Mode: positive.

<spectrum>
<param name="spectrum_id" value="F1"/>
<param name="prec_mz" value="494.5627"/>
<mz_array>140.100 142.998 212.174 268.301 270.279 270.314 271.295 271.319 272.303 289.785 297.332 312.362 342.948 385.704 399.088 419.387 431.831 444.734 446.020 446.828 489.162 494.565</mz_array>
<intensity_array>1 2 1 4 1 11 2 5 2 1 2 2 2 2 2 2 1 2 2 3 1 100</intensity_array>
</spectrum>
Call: Tentative composition C34H72N+. This scan alone may not settle the call. Retention 8.1 min.

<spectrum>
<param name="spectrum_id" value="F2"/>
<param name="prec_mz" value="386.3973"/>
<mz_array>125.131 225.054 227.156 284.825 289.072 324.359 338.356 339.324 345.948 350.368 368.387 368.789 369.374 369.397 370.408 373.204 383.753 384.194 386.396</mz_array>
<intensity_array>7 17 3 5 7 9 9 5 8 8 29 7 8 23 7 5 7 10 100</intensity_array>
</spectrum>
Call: Tentative composition C24H52NO2+. Retention 7.3 min.

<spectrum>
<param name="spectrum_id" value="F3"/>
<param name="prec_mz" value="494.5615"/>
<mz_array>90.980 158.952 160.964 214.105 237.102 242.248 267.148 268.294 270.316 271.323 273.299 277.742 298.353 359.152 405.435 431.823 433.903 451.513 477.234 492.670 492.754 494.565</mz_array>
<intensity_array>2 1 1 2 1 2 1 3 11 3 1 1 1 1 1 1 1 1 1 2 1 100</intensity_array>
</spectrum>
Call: Tentative composition C34H72N+. This scan alone may not settle the call. Retention 9.9 min.

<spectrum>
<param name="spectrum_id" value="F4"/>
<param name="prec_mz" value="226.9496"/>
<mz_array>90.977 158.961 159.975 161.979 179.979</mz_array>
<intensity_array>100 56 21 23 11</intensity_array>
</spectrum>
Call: Likely salt cluster ion: C3HO4F3Na3+. This scan alone may not settle the call. Retention 10.0 min.

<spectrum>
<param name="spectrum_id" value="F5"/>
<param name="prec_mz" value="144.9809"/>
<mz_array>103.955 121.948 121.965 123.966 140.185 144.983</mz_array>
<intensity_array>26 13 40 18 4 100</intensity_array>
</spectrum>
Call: Reads as inorganic or metal-containing ion. This scan alone may not settle the call. Retention 9.3 min.

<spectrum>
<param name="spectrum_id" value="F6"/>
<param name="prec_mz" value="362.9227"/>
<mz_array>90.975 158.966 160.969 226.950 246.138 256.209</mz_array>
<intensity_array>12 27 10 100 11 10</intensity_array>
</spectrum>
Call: Reads as inorganic or metal-containing ion. Retention 10.0 min.

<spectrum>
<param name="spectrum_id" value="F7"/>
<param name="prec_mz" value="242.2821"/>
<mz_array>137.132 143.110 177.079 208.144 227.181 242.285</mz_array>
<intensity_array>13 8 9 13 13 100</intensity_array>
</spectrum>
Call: Tentative composition C16H36N+. This scan alone may not settle the call. Retention 9.0 min.

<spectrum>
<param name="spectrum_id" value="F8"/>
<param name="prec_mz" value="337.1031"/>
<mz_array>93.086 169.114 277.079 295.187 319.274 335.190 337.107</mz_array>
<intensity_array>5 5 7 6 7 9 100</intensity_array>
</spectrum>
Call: Tentative composition C18H18NaO5+. This ion alone may not settle the call. Retention 9.5 min.

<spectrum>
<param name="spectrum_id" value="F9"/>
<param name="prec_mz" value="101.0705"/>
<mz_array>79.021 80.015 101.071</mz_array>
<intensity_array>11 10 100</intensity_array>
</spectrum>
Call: Tentative composition C4H9N2O+. This scan alone may not settle the call. Retention 10.0 min.

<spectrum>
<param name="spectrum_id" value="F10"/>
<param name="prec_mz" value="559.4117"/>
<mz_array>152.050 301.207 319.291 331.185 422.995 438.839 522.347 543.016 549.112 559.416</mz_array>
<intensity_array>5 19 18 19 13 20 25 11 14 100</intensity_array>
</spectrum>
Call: Composition C29H60NaO8+; not identified further. This ion alone may not settle the call. Retention 7.6 min.

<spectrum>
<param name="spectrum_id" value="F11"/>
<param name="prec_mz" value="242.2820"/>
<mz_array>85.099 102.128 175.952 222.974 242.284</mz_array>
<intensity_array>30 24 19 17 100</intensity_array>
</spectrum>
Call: Tentative composition C16H36N+. Retention 9.8 min.

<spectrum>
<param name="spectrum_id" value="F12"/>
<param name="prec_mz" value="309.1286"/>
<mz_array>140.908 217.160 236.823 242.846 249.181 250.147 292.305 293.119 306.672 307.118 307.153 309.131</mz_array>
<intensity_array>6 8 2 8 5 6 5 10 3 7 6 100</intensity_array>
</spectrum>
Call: Tentative composition C14H22NaO6+. This ion alone may not settle the call. Retention 9.1 min.

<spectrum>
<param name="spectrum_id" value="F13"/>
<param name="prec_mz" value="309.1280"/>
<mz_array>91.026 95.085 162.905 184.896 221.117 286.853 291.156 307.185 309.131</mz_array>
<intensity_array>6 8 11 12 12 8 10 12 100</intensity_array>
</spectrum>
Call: Tentative composition C14H22NaO6+. This ion alone may not settle the call. Retention 8.0 min.

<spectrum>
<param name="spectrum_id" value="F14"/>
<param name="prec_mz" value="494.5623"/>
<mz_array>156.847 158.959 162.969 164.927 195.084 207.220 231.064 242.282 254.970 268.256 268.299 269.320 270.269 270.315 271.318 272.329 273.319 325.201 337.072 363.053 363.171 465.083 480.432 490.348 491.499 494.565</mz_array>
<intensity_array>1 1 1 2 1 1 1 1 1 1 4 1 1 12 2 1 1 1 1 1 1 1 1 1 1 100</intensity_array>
<ion>"" "" "" "" "" "" "" "C16H36N+" "" "" "C18H38N+" "C19H41+" "" "C18H40N+" "" "" "" "" "" "" "" "" "" "" "" "C34H72N+ precursor"</ion>
</spectrum>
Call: [M]+ of C34H72N; a weak lead is Dihexadecyldimethylammonium, CCCCCCCCCCCCCCCC[N+](C)(C)CCCCCCCCCCCCCCCC or something close to it. Retention 8.7 min.
Structure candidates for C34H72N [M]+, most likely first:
  Dihexadecyldimethylammonium, CCCCCCCCCCCCCCCC[N+](C)(C)CCCCCCCCCCCCCCCC, p=0.32
  not listed, p=0.68

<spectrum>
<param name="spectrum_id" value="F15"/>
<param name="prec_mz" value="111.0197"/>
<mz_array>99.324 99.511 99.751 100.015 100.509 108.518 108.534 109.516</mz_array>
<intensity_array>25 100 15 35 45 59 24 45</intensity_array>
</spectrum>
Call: Tentative composition C2H8O3P+. This scan alone may not settle the call. Much of the strong signal is not assigned to this ion. Retention 7.8 min.

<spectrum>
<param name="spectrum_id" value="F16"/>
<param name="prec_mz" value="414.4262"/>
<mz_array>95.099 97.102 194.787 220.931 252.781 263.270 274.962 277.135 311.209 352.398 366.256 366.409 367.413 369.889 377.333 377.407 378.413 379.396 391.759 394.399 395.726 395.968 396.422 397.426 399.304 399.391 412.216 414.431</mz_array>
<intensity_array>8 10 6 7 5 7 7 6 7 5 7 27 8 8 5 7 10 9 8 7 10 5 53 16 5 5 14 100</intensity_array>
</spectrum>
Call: Tentative composition C26H56NO2+. This scan alone may not settle the call. Retention 8.0 min.

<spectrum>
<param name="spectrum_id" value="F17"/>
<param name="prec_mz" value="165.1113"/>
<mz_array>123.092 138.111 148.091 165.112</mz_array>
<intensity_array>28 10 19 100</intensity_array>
<ion>"C7H11N2+" "" "" "C8H13N4+ precursor"</ion>
</spectrum>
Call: Ion C8H13N4+, likely [M+H]+ of C8H12N4; structure open. This scan alone may not settle the call. Retention 10.0 min.
Structure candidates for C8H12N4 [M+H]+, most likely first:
  5-ethanimidoyl-2,6-dimethylpyrimidin-4-amine, CC(=N)c1c(C)nc(C)nc1N, p=0.07
  N'-(4,6-dimethylpyrimidin-2-yl)ethanimidamide, CC(N)=Nc1nc(C)cc(C)n1, p=0.04
  N-cyclopropyl-4,6-dimethyl-1,3,5-triazin-2-amine, Cc1nc(C)nc(NC2CC2)n1, p=0.03
  not listed, p=0.86

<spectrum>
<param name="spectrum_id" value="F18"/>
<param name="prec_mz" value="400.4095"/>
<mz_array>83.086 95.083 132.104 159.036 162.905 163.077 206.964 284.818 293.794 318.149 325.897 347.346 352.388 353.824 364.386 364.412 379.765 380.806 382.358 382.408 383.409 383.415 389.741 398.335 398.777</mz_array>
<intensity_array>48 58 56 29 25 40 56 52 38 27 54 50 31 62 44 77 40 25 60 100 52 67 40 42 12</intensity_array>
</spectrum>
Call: Precursor loses 2 H2O to 364.386. No formula scored well. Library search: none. Retention 7.6 min.

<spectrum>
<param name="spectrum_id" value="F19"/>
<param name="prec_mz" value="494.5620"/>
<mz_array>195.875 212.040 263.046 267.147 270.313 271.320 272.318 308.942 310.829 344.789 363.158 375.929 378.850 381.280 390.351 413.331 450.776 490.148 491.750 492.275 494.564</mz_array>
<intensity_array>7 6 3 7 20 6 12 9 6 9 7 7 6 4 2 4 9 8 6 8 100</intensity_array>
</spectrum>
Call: Tentative composition C34H72N+. This scan alone may not settle the call. Retention 7.6 min.

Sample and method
Sample origin: Homo sapiens
Instrument: maXis
Preparation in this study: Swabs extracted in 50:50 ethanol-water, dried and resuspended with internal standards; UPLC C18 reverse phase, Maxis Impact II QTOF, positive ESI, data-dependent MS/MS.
Material: skin swab, upper back
Clinical group: healthy
Method: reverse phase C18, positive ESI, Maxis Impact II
Time: Week 4
Project: Lululemon clothes study
